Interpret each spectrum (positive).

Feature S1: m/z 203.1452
'83.0972': 28
'83.9126': 23
'91.0549': 51 "C7H7+"
'119.0866': 999 "C9H11+ (C5H8O lost)"
'131.0867': 68 "C10H11+ (C4H8O lost)"
'144.0951': 143
'149.0495': 23
'157.1018': 53 "C12H13+ (C2H6O lost)"
'159.1183': 915 "C12H15+ (C2H4O lost)"
'185.1344': 36
'203.1454': 192 "C14H19O+ precursor"
Assignment: Best ion formula, uncertain: C14H19O+. This scan alone may not settle the call. (p = 0.72). RT 4.3 min.

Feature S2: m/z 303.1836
'55.0551': 62 "C4H7+"
'67.0548': 92 "C5H7+"
'69.0707': 270 "C5H9+"
'69.0738': 52
'73.0655': 300 "C4H9O+"
'79.0550': 85 "C6H7+"
'81.0706': 101 "C6H9+"
'91.0550': 69 "C7H7+"
'93.0332': 49 "C6H5O+"
'93.0705': 141 "C7H9+"
'95.0864': 122 "C7H11+"
'97.0655': 165 "C6H9O+"
'102.0557': 83
'105.0711': 95 "C8H9+"
'107.0866': 181 "C8H11+"
'115.0764': 778 "C6H11O2+"
'119.0866': 552 "C9H11+"
'121.1024': 161 "C9H13+"
'133.1015': 55 "C10H13+"
'135.1182': 78 "C10H15+"
'137.0612': 111 "C8H9O2+"
'159.1184': 512 "C12H15+"
'161.1333': 83 "C12H17+"
'163.1125': 97 "C11H15O+"
'179.1496': 62
'180.1035': 184
'182.2284': 56
'192.2049': 53
'203.1449': 999 "C14H19O+"
'221.1548': 323 "C14H21O2+ (CH6O4 lost)"
'231.1396': 110 "C15H19O2+ (H8O4 lost)"
'249.1503': 110 "C15H21O3+ (3 H2O lost)"
'257.1309': 105
Assignment: Best ion formula, uncertain: C15H27O6+. This scan alone may not settle the call. (p = 0.75). RT 4.3 min.

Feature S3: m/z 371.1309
'106.0660': 107 "C7H8N+"
'148.0770': 206 "C9H10NO+"
'166.0877': 999 "C9H12NO2+"
'273.1619': 53 "C16H21N2O2+ (H2O4S lost)"
'291.1727': 141 "C16H23N2O3+ (SO3 lost)"
Assignment: Best ion formula, uncertain: C16H23N2O6S+. This ion alone may not settle the call. (p = 0.60). RT 4.5 min.

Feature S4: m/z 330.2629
'55.0179': 147 "C3H3O+"
'55.0543': 594 "C4H7+"
'57.0335': 127 "C3H5O+"
'57.0699': 175 "C4H9+"
'67.0541': 982 "C5H7+"
'69.0697': 449 "C5H9+"
'71.0853': 189 "C5H11+"
'79.0539': 507 "C6H7+"
'81.0696': 999 "C6H9+"
'83.0488': 206 "C5H7O+"
'83.0851': 289 "C6H11+"
'91.0540': 324 "C7H7+"
'93.0696': 559 "C7H9+"
'95.0485': 118 "C6H7O+"
'95.0852': 599 "C7H11+"
'97.0644': 191 "C6H9O+"
'97.1009': 207 "C7H13+"
'99.0801': 152 "C6H11O+"
'105.0696': 276 "C8H9+"
'107.0851': 311 "C8H11+"
'109.1008': 473 "C8H13+"
'111.0800': 117 "C7H11O+"
'119.0849': 254 "C9H11+"
'121.1006': 294 "C9H13+"
'123.1161': 128 "C9H15+"
'125.0955': 128 "C8H13O+"
'133.1007': 213 "C10H13+"
'135.1162': 122 "C10H15+"
'139.1111': 204 "C9H15O+"
'147.1160': 124 "C11H15+"
'149.1316': 114 "C11H17+"
'155.1062': 192 "C9H15O2+"
'161.1318': 172 "C12H17+"
'173.1165': 367 "C9H17O3+"
'277.2151': 594 "C18H29O2+ (2 H2O + NH3 lost)"
'295.2259': 314 "C18H31O3+ (H2O + NH3 lost)"
Assignment: Ion C18H36NO4+, likely [M+NH4]+ of C18H32O4; structure open. This scan alone may not settle the call. (p = 0.83). RT 6.8 min.

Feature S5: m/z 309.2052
'55.0179': 29
'55.0543': 56 "C4H7+"
'67.0539': 82 "C5H7+"
'69.0697': 27
'71.0853': 112 "C5H11+"
'79.0539': 64 "C6H7+"
'81.0332': 48 "C5H5O+"
'81.0695': 64 "C6H9+"
'83.0851': 24
'91.0535': 25
'93.0695': 39
'95.0485': 28
'95.0850': 39
'99.0801': 68 "C6H11O+"
'105.0699': 32
'107.0851': 57 "C8H11+"
'109.0277': 24
'109.1009': 46 "C8H13+"
'119.0860': 22
'123.0437': 97 "C7H7O2+"
'125.0956': 36
'135.0802': 27
'151.1109': 65 "C10H15O+"
'153.0909': 20
'165.0903': 386 "C10H13O2+"
'171.1003': 51 "C9H15O3+"
'193.1216': 999 "C12H17O2+"
'291.1944': 397 "C18H27O3+ (H2O lost)"
Assignment: Best ion formula, uncertain: C18H29O4+. This scan alone may not settle the call. (p = 0.81). RT 7.3 min.

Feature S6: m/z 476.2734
'57.0699': 89 "C4H9+"
'58.0651': 83 "C3H8N+"
'72.9593': 58
'95.0853': 95 "C7H11+"
'97.1004': 72 "C7H13+"
'120.9657': 120
'159.0840': 69
'195.0010': 136
'313.2726': 194 "C19H37O3+"
'398.3011': 73
'415.2203': 230 "C19H37NaO6P+ (C2H7NO lost)"
'433.2304': 999 "C19H39NaO7P+ (C2H5N lost)"
'433.2885': 97
'476.2726': 599 "C21H44NNaO7P+ precursor"
Assignment: Tentatively the lipid LPE 16:0 (C21H44NO7P, [M+Na]+). (p = 0.58). RT 7.7 min.

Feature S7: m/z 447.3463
'69.0696': 70 "C5H9+"
'71.0855': 58 "C5H11+"
'81.0696': 115 "C6H9+"
'83.0854': 72 "C6H11+"
'84.9693': 37
'85.0430': 39
'95.0851': 192 "C7H11+"
'107.0854': 67 "C8H11+"
'109.1007': 57 "C8H13+"
'123.0799': 83 "C8H11O+"
'123.1165': 54 "C9H15+"
'135.0802': 99 "C9H11O+"
'149.0240': 49 "C8H5O3+"
'149.0953': 332 "C10H13O+"
'151.0748': 999 "C9H11O2+"
'167.0699': 69 "C9H11O3+"
'177.0906': 274 "C11H13O2+"
'182.1367': 54
'191.1061': 399 "C12H15O2+"
'205.1218': 139 "C13H17O2+"
'429.3313': 52
Assignment: Tentatively 13'-Carboxy-gamma-tocopherol, Cc1c(O)cc2c(c1C)OC(C)(CCCC(C)CCCC(C)CCCC(C)C(=O)O)CC2 or a related isomer (C28H46O4, [M+H]+). Class: Prenol lipids. (p = 0.56). RT 7.8 min.
Structure candidates for C28H46O4 [M+H]+, most likely first: 13'-Carboxy-gamma-tocopherol, Cc1c(O)cc2c(c1C)OC(C)(CCCC(C)CCCC(C)CCCC(C)C(=O)O)CC2, p=0.56 | CC1=C(C)C(=O)C(CCC(C)CCCC(C)CCCC(C)CCCC(C)C(=O)O)=CC1=O, p=0.07 | COc1cc(C)c2c(c1)CCC(C)(CCCC(C)CCCC(C)CCCC(C)C(=O)O)O2, p=0.03 | something else, p=0.34

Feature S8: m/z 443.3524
'69.0698': 130 "C5H9+"
'81.0697': 149 "C6H9+"
'83.0853': 79 "C6H11+"
'95.0851': 76 "C7H11+"
'109.1013': 114 "C8H13+"
'123.1166': 106 "C9H15+"
'137.0964': 81 "C9H13O+"
'149.0962': 175 "C10H13O+"
'165.0910': 999 "C10H13O2+"
'195.8899': 74
'205.1219': 97 "C13H17O2+"
'276.0744': 79
'443.3510': 79 "C29H47O3+ precursor"
Assignment: Best ion formula, uncertain: C29H47O3+. This scan alone may not settle the call. (p = 0.81). RT 9.0 min.

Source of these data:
Species: Mus musculus
Mass spectrometer: Q Exactive
Study: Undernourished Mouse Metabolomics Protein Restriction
